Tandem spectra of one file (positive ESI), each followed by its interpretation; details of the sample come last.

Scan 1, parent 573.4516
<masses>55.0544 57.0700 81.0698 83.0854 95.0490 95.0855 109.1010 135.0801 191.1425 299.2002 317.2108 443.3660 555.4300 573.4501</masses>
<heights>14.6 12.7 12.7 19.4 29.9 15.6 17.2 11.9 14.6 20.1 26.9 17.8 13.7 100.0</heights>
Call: Tentative composition C36H61O5+. This ion alone may not settle the call. Observed at 7.8 min. Collision energy 32.
Peaks: 55.0544: C4H7+ | 57.0700: C4H9+ | 81.0698: C6H9+ | 83.0854: C6H11+ | 95.0490: C6H7O+ | 95.0855: C7H11+ | 109.1010: C8H13+ | 135.0801: C9H11O+ | 191.1425: C13H19O+ | 299.2002: C20H27O2+ | 317.2108: C20H29O3+ | 443.3660: C33H47+ | 573.4501: C36H61O5+ precursor

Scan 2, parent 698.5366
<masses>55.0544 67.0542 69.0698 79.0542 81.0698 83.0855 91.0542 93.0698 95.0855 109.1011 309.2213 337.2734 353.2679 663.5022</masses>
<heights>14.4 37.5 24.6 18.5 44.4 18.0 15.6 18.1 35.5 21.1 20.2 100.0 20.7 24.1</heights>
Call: Tentative composition C43H72NO6+. Observed at 7.8 min. Collision energy 32.
Peaks: 55.0544: C4H7+ | 67.0542: C5H7+ | 69.0698: C5H9+ | 79.0542: C6H7+ | 81.0698: C6H9+ | 83.0855: C6H11+ | 91.0542: C7H7+ | 93.0698: C7H9+ | 95.0855: C7H11+ | 109.1011: C8H13+ | 309.2213: C22H29O+ | 337.2734: C21H37O3+ | 353.2679: C21H37O4+

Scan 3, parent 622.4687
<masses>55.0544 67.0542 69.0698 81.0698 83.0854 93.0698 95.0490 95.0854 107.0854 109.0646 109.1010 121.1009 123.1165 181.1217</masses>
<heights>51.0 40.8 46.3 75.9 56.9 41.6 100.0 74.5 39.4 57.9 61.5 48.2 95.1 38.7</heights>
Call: Tentative composition C36H64NO7+. Observed at 7.9 min. Collision energy 32.
Peaks: 55.0544: C4H7+ | 67.0542: C5H7+ | 69.0698: C5H9+ | 81.0698: C6H9+ | 83.0854: C6H11+ | 93.0698: C7H9+ | 95.0490: C6H7O+ | 95.0854: C7H11+ | 107.0854: C8H11+ | 109.0646: C7H9O+ | 109.1010: C8H13+ | 181.1217: C11H17O2+

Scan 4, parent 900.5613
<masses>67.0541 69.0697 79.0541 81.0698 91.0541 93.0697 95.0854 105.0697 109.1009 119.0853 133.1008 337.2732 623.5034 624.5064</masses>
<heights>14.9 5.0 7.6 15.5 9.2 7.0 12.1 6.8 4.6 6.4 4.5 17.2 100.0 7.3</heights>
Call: A weak lead: PI 38:6, C47H79O13P, [M+NH4]+. Observed at 7.9 min. Collision energy 32.
Peaks: 67.0541: C5H7+ | 69.0697: C5H9+ | 79.0541: C6H7+ | 81.0698: C6H9+ | 91.0541: C7H7+ | 93.0697: C7H9+ | 95.0854: C7H11+ | 105.0697: C8H9+ | 109.1009: C8H13+ | 119.0853: C9H11+ | 133.1008: C10H13+ | 337.2732: C21H37O3+

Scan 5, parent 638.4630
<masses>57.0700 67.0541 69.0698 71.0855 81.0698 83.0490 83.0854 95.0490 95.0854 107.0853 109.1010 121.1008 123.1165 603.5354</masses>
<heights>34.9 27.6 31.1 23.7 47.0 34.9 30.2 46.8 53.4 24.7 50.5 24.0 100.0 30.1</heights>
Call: Ion C36H64NO8+, likely [M+NH4]+ of C36H60O8; structure open. Observed at 7.9 min. Collision energy 32.
Peaks: 57.0700: C4H9+ | 67.0541: C5H7+ | 69.0698: C5H9+ | 71.0855: C5H11+ | 81.0698: C6H9+ | 83.0490: C5H7O+ | 83.0854: C6H11+ | 95.0490: C6H7O+ | 95.0854: C7H11+ | 107.0853: C8H11+ | 109.1010: C8H13+

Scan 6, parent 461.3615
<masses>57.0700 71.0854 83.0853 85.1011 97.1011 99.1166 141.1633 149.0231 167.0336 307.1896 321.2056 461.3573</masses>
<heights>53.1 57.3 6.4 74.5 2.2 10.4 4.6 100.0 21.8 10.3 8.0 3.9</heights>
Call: Tentatively CC(C)CCCCCCCCOC(=O)c1ccccc1C(=O)OCCCCCCCC(C)C or a related isomer (C29H48O4, [M+H]+). Class: Benzene and substituted derivatives. Observed at 7.9 min. Collision energy 32.
Peaks: 57.0700: C4H9+ | 71.0854: C5H11+ | 83.0853: C6H11+ | 85.1011: C6H13+ | 99.1166: C7H15+ | 141.1633: C10H21+ | 149.0231: C8H5O3+ | 167.0336: C8H7O4+ | 307.1896: C18H27O4+ | 321.2056: C19H29O4+ | 461.3573: C29H49O4+ precursor
Possible structures for C29H48O4 [M+H]+ (probability): CC(C)CCCCCCCCOC(=O)c1ccccc1C(=O)OCCCCCCCC(C)C 0.08 | 1-O-decyl 2-O-undecyl benzene-1,2-dicarboxylate, CCCCCCCCCCCOC(=O)c1ccccc1C(=O)OCCCCCCCCCC 0.08 | CC(C)CCCCCCCCCCOC(=O)c1ccccc1C(=O)OCCCCCC(C)C 0.05 | 1-O-decyl 2-O-(9-methyldecyl) benzene-1,2-dicarboxylate, CCCCCCCCCCOC(=O)c1ccccc1C(=O)OCCCCCCCCC(C)C 0.04 | 2-O-(8-methylnonyl) 1-O-undecyl benzene-1,2-dicarboxylate, CCCCCCCCCCCOC(=O)c1ccccc1C(=O)OCCCCCCCC(C)C 0.03 | none of these 0.72

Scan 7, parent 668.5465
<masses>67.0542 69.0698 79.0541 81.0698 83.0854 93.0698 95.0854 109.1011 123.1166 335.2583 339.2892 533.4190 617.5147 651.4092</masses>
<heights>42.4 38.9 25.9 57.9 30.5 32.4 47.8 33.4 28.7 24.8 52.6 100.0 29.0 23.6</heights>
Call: Tentative composition C39H74NO7+. Observed at 7.9 min. Collision energy 32.
Peaks: 67.0542: C5H7+ | 69.0698: C5H9+ | 79.0541: C6H7+ | 81.0698: C6H9+ | 83.0854: C6H11+ | 93.0698: C7H9+ | 95.0854: C7H11+ | 109.1011: C8H13+ | 335.2583: C21H35O3+ | 339.2892: C21H39O3+

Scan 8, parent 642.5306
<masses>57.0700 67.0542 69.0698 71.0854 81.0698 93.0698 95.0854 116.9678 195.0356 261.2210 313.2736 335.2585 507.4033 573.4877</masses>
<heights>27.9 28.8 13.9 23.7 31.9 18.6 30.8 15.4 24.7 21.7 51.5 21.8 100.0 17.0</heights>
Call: Tentative composition C37H72NO7+. Observed at 7.9 min. Collision energy 32.
Peaks: 57.0700: C4H9+ | 67.0542: C5H7+ | 69.0698: C5H9+ | 71.0854: C5H11+ | 81.0698: C6H9+ | 93.0698: C7H9+ | 95.0854: C7H11+ | 261.2210: C18H29O+ | 313.2736: C19H37O3+ | 335.2585: C21H35O3+

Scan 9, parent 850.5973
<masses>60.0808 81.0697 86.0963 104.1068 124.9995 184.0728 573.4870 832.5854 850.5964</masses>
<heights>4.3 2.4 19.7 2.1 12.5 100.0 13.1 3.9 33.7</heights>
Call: A weak lead: PC 40:6;O, C48H84NO9P, [M+H]+. Observed at 7.9 min. Collision energy 32.
Peaks: 60.0808: C3H10N+ | 86.0963: C5H12N+ | 124.9995: C2H6O4P+ | 184.0728: C5H15NO4P+ | 573.4870: C37H65O4+ | 850.5964: C48H85NO9P+ precursor

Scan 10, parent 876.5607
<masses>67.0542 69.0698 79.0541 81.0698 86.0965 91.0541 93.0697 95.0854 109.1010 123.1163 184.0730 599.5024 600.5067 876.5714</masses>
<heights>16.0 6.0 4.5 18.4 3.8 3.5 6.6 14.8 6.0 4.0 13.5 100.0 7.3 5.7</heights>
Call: A weak lead: PI 36:4, C45H79O13P, [M+NH4]+. Observed at 8.0 min. Collision energy 32.
Peaks: 67.0542: C5H7+ | 69.0698: C5H9+ | 79.0541: C6H7+ | 81.0698: C6H9+ | 93.0697: C7H9+ | 95.0854: C7H11+ | 109.1010: C8H13+ | 184.0730: C5H15NO4P+ | 599.5024: C39H67O4+

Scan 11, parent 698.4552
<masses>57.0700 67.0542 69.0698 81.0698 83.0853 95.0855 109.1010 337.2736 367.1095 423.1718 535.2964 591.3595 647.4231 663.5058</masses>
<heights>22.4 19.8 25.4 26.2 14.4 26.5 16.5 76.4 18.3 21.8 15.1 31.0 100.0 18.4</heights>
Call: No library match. Formula: undetermined. By mass alone: 109.1010 C8H13+, 95.0855 C7H11+, 83.0853 C6H11+, 81.0698 C6H9+, 69.0698 C5H9+, 67.0542 C5H7+, 57.0700 C4H9+. Observed at 8.0 min. Collision energy 32.

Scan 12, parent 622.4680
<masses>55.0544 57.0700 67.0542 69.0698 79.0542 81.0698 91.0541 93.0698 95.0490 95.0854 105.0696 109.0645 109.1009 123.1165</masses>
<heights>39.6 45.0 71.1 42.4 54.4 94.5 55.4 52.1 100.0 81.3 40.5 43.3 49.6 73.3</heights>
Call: Tentative composition C36H64NO7+. Observed at 8.1 min. Collision energy 32.
Peaks: 55.0544: C4H7+ | 57.0700: C4H9+ | 67.0542: C5H7+ | 69.0698: C5H9+ | 79.0542: C6H7+ | 81.0698: C6H9+ | 91.0541: C7H7+ | 93.0698: C7H9+ | 95.0490: C6H7O+ | 95.0854: C7H11+ | 105.0696: C8H9+ | 109.0645: C7H9O+ | 109.1009: C8H13+

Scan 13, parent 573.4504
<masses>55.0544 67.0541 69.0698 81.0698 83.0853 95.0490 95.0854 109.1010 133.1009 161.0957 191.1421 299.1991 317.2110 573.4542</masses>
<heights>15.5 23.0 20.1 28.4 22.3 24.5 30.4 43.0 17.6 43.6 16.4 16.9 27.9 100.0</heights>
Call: Tentative composition C36H61O5+. Observed at 8.2 min. Collision energy 32.
Peaks: 55.0544: C4H7+ | 67.0541: C5H7+ | 69.0698: C5H9+ | 81.0698: C6H9+ | 83.0853: C6H11+ | 95.0490: C6H7O+ | 95.0854: C7H11+ | 109.1010: C8H13+ | 133.1009: C10H13+ | 161.0957: C11H13O+ | 191.1421: C13H19O+ | 299.1991: C20H27O2+ | 317.2110: C20H29O3+ | 573.4542: C36H61O5+ precursor

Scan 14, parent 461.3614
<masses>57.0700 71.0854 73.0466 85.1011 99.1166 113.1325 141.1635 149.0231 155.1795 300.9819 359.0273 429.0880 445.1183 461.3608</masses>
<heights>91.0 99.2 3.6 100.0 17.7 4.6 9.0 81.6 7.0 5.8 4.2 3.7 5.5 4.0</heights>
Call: Tentatively CC(C)CCCCCCCCOC(=O)c1ccccc1C(=O)OCCCCCCCC(C)C or a related isomer (C29H48O4, [M+H]+). Class: Benzene and substituted derivatives. Observed at 8.2 min. Collision energy 32.
Peaks: 57.0700: C4H9+ | 71.0854: C5H11+ | 85.1011: C6H13+ | 99.1166: C7H15+ | 113.1325: C8H17+ | 141.1635: C10H21+ | 149.0231: C8H5O3+ | 155.1795: C11H23+ | 461.3608: C29H49O4+ precursor
Possible structures for C29H48O4 [M+H]+ (probability): CC(C)CCCCCCCCOC(=O)c1ccccc1C(=O)OCCCCCCCC(C)C 0.08 | 1-O-decyl 2-O-undecyl benzene-1,2-dicarboxylate, CCCCCCCCCCCOC(=O)c1ccccc1C(=O)OCCCCCCCCCC 0.08 | CC(C)CCCCCCCCCCOC(=O)c1ccccc1C(=O)OCCCCCC(C)C 0.05 | 1-O-decyl 2-O-(9-methyldecyl) benzene-1,2-dicarboxylate, CCCCCCCCCCOC(=O)c1ccccc1C(=O)OCCCCCCCCC(C)C 0.04 | 2-O-(8-methylnonyl) 1-O-undecyl benzene-1,2-dicarboxylate, CCCCCCCCCCCOC(=O)c1ccccc1C(=O)OCCCCCCCC(C)C 0.03 | none of these 0.72

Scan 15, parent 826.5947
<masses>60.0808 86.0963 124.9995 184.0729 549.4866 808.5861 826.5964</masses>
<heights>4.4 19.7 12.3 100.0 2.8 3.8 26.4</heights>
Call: Ion C46H85NO9P+, likely [M+H]+ of C46H84NO9P; structure open. Class: Glycerophospholipids. Observed at 8.2 min. Collision energy 32.
Peaks: 60.0808: C3H10N+ | 86.0963: C5H12N+ | 124.9995: C2H6O4P+ | 184.0729: C5H15NO4P+ | 826.5964: C46H85NO9P+ precursor

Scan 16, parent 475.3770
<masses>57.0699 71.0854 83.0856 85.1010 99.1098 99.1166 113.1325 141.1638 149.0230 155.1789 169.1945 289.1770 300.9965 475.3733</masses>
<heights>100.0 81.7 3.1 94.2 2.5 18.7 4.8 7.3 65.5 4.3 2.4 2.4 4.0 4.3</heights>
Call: Ion C30H51O4+, likely [M+H]+ of C30H50O4; structure open. Observed at 8.3 min. Collision energy 32.
Peaks: 57.0699: C4H9+ | 71.0854: C5H11+ | 85.1010: C6H13+ | 99.1166: C7H15+ | 113.1325: C8H17+ | 141.1638: C10H21+ | 149.0230: C8H5O3+ | 155.1789: C11H23+ | 475.3733: C30H51O4+ precursor
Possible structures for C30H50O4 [M+H]+ (probability): bis(9-methyldecyl) benzene-1,2-dicarboxylate, CC(C)CCCCCCCCOC(=O)c1ccccc1C(=O)OCCCCCCCCC(C)C 0.15 | Diundecyl phthalate, CCCCCCCCCCCOC(=O)c1ccccc1C(=O)OCCCCCCCCCCC 0.07 | bis(3,7,7-trimethyloctyl) benzene-1,2-dicarboxylate, CC(CCCC(C)(C)C)CCOC(=O)c1ccccc1C(=O)OCCC(C)CCCC(C)(C)C 0.05 | none of these 0.73

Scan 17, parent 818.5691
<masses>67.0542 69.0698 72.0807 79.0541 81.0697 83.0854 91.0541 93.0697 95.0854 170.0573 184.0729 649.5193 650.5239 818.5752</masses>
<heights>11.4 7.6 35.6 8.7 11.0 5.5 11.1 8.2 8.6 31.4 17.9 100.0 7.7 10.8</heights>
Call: Ion C47H81NO8P+, likely [M+H]+ of C47H80NO8P; structure open. Observed at 8.4 min. Collision energy 32.
Peaks: 67.0542: C5H7+ | 69.0698: C5H9+ | 72.0807: C4H10N+ | 79.0541: C6H7+ | 81.0697: C6H9+ | 83.0854: C6H11+ | 91.0541: C7H7+ | 93.0697: C7H9+ | 95.0854: C7H11+ | 170.0573: C4H13NO4P+ | 184.0729: C5H15NO4P+ | 818.5752: C47H81NO8P+ precursor
Possible structures for C47H80NO8P [M+H]+ (probability): CCC=CCC=CCC=CCC=CCC=CCC=CCCC(=O)OC(COC(=O)CCCCCCCC=CCCCCCCCC)COP(=O)(O)OCCN(C)C 0.30 | CCC=CCC=CCC=CCC=CCC=CCC=CCCC(=O)OCC(COP(=O)(O)OCCN(C)C)OC(=O)CCCCCCCCCC=CCCCCCC 0.11 | none of these 0.59

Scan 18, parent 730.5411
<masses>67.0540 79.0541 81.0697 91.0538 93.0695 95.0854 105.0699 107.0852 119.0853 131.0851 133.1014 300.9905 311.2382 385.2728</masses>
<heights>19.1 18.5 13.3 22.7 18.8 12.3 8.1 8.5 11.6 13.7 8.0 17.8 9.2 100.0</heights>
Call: Ion C47H72NO5+, likely [M+NH4]+ of C47H68O5; structure open. Observed at 8.4 min. Collision energy 32.
Peaks: 67.0540: C5H7+ | 79.0541: C6H7+ | 81.0697: C6H9+ | 91.0538: C7H7+ | 93.0695: C7H9+ | 95.0854: C7H11+ | 105.0699: C8H9+ | 107.0852: C8H11+ | 119.0853: C9H11+ | 131.0851: C10H11+ | 133.1014: C10H13+ | 311.2382: C22H31O+ | 385.2728: C25H37O3+

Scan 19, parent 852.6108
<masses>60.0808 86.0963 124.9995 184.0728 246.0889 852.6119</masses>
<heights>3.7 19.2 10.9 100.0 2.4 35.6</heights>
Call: Likely the lipid PC 40:5;O (C48H86NO9P, [M+H]+). Observed at 8.4 min. Collision energy 32.
Peaks: 86.0963: C5H12N+ | 124.9995: C2H6O4P+ | 184.0728: C5H15NO4P+ | 852.6119: C48H87NO9P+ precursor

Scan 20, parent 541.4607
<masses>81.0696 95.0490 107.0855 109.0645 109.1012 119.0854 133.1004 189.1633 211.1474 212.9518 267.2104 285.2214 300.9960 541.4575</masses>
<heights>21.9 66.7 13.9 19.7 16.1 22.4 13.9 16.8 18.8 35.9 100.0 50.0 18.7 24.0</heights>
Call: Tentative composition C36H61O3+. A better scan would help confirm this. Observed at 8.5 min. Collision energy 32.
Peaks: 81.0696: C6H9+ | 95.0490: C6H7O+ | 107.0855: C8H11+ | 109.0645: C7H9O+ | 109.1012: C8H13+ | 119.0854: C9H11+ | 133.1004: C10H13+ | 189.1633: C14H21+ | 211.1474: C16H19+ | 267.2104: C20H27+ | 285.2214: C20H29O+ | 541.4575: C36H61O3+ precursor
Possible structures for C36H60O3 [M+H]+ (probability): CCCCCCCCCCCCCCCC(=O)OCC=C(C)C=CC=C(C)C=CC12OC1(C)CCCC2(C)C 0.13 | none of these 0.87

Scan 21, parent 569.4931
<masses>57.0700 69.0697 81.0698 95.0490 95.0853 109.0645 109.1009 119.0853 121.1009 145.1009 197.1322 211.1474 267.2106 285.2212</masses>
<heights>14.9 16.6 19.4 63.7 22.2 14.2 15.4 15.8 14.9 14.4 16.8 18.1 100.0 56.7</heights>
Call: Tentative composition C38H65O3+. Observed at 9.1 min. Collision energy 32.
Peaks: 57.0700: C4H9+ | 69.0697: C5H9+ | 81.0698: C6H9+ | 95.0490: C6H7O+ | 95.0853: C7H11+ | 109.0645: C7H9O+ | 109.1009: C8H13+ | 119.0853: C9H11+ | 145.1009: C11H13+ | 197.1322: C15H17+ | 211.1474: C16H19+ | 267.2106: C20H27+ | 285.2212: C20H29O+

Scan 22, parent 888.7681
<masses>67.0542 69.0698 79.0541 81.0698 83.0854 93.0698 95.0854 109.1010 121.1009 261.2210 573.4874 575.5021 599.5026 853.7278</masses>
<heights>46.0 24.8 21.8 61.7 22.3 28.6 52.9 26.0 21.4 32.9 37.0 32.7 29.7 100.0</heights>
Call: Tentative composition C55H102NO7+. Observed at 9.3 min. Collision energy 32.
Peaks: 67.0542: C5H7+ | 69.0698: C5H9+ | 79.0541: C6H7+ | 81.0698: C6H9+ | 83.0854: C6H11+ | 93.0698: C7H9+ | 95.0854: C7H11+ | 109.1010: C8H13+ | 261.2210: C18H29O+ | 573.4874: C37H65O4+ | 575.5021: C37H67O4+ | 599.5026: C39H67O4+ | 853.7278: C55H97O6+

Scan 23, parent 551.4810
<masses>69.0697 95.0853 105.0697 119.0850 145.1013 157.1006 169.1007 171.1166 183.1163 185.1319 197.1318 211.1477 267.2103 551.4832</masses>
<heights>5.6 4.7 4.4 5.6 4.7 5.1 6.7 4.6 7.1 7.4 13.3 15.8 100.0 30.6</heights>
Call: Tentative composition C38H63O2+. Observed at 9.4 min. Collision energy 32.
Peaks: 69.0697: C5H9+ | 95.0853: C7H11+ | 105.0697: C8H9+ | 119.0850: C9H11+ | 145.1013: C11H13+ | 157.1006: C12H13+ | 169.1007: C13H13+ | 171.1166: C13H15+ | 183.1163: C14H15+ | 185.1319: C14H17+ | 197.1318: C15H17+ | 211.1477: C16H19+ | 267.2103: C20H27+ | 551.4832: C38H63O2+ precursor
Possible structures for C38H62O2 [M+H]+ (probability): CCCCCCCCCCCCCCCCCC(=O)OCC=C(C)C=CC=C(C)C=CC1=C(C)C=CCC1(C)C (in silico) 0.18 | none of these 0.82

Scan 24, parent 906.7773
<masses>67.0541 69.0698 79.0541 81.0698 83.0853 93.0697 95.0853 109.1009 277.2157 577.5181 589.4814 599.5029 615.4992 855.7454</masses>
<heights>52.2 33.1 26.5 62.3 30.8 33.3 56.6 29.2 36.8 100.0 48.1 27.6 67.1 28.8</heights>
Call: Tentative composition C55H104NO8+. Observed at 9.5 min. Collision energy 32.
Peaks: 67.0541: C5H7+ | 69.0698: C5H9+ | 79.0541: C6H7+ | 81.0698: C6H9+ | 83.0853: C6H11+ | 93.0697: C7H9+ | 95.0853: C7H11+ | 109.1009: C8H13+ | 277.2157: C18H29O2+ | 577.5181: C37H69O4+ | 589.4814: C37H65O5+

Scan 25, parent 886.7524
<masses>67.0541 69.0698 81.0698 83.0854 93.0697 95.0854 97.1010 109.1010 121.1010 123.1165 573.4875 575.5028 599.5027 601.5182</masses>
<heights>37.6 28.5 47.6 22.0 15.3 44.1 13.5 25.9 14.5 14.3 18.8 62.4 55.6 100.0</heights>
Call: Ion C55H100NO7+, likely [M+NH4]+ of C55H96O7; structure open. Observed at 9.7 min. Collision energy 32.
Peaks: 67.0541: C5H7+ | 69.0698: C5H9+ | 81.0698: C6H9+ | 83.0854: C6H11+ | 93.0697: C7H9+ | 95.0854: C7H11+ | 97.1010: C7H13+ | 109.1010: C8H13+ | 573.4875: C37H65O4+ | 575.5028: C37H67O4+ | 599.5027: C39H67O4+ | 601.5182: C39H69O4+

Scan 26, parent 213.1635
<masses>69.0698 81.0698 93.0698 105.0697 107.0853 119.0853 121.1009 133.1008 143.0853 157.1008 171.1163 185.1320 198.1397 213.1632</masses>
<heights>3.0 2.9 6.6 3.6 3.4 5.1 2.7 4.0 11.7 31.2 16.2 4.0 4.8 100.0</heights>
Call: The ion is C16H21+. A better scan would help confirm this. Observed at 9.7 min. Collision energy 32.
Peaks: 69.0698: C5H9+ | 81.0698: C6H9+ | 93.0698: C7H9+ | 105.0697: C8H9+ | 107.0853: C8H11+ | 119.0853: C9H11+ | 133.1008: C10H13+ | 143.0853: C11H11+ | 157.1008: C12H13+ | 171.1163: C13H15+ | 185.1320: C14H17+ | 198.1397: C15H18+• | 213.1632: C16H21+ precursor

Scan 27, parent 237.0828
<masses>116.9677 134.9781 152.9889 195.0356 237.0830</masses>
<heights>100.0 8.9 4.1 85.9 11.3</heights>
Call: Likely calcium adduct ion: CaC8H21O3S+. The spectrum may be mixed. Observed at 9.9 min. Collision energy 32.

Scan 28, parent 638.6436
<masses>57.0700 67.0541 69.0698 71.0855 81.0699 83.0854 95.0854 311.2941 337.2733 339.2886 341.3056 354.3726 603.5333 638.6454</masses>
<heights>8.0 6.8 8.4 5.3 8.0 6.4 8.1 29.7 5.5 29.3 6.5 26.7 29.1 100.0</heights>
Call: Tentative composition C41H84NO3+. The call may need more than this one scan. Observed at 9.9 min. Collision energy 32.
Peaks: 57.0700: C4H9+ | 67.0541: C5H7+ | 69.0698: C5H9+ | 71.0855: C5H11+ | 81.0699: C6H9+ | 83.0854: C6H11+ | 95.0854: C7H11+ | 311.2941: C20H39O2+ | 339.2886: C21H39O3+ | 341.3056: C21H41O3+ | 354.3726: C23H48NO+ | 638.6454: C41H84NO3+ precursor

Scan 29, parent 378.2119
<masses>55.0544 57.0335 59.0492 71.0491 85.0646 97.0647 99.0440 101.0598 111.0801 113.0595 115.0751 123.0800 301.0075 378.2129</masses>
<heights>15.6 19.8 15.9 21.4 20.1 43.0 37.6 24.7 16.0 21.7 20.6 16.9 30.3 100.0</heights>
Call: Tentative composition C17H32NO8+. Observed at 9.9 min. Collision energy 32.
Peaks: 55.0544: C4H7+ | 57.0335: C3H5O+ | 59.0492: C3H7O+ | 71.0491: C4H7O+ | 85.0646: C5H9O+ | 97.0647: C6H9O+ | 99.0440: C5H7O2+ | 101.0598: C5H9O2+ | 111.0801: C7H11O+ | 113.0595: C6H9O2+ | 115.0751: C6H11O2+ | 378.2129: C17H32NO8+ precursor

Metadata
Source: Mus musculus
MS platform: Thermo Q Exactive HF hybrid Orbitrap
Medium: standard chow diet
Material: liver
Data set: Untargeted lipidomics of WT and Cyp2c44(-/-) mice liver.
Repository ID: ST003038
